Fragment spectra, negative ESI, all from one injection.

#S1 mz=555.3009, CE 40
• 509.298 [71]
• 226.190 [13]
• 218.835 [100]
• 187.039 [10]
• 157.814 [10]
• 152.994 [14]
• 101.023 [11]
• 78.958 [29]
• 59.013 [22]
Composition C25H47O13-; not identified further. Much of the strong signal is not assigned to this ion. The spectrum may be mixed. Retention 456 s.

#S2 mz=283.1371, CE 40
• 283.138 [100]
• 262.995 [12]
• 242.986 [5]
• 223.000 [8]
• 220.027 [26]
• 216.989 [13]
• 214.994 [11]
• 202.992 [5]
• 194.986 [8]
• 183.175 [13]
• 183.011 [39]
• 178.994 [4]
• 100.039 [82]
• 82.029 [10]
No confident formula. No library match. The spectrum may be mixed. Retention 458 s.

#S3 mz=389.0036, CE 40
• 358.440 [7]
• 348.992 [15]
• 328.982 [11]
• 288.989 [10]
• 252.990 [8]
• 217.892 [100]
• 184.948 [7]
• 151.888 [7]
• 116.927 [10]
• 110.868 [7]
Likely inorganic or metal-containing ion. Confidence 0.65. The spectrum may be mixed. Retention 456 s.

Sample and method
Source: Edwardsiella tarda
Mass spectrometer: Agilent 6470A
Run details: medium: M9 minimal medium; time: 5 h; strain: ATCC 15947; material: Bacterial cells; treatment: control (no arginine); sample source: Wild-type
Dataset: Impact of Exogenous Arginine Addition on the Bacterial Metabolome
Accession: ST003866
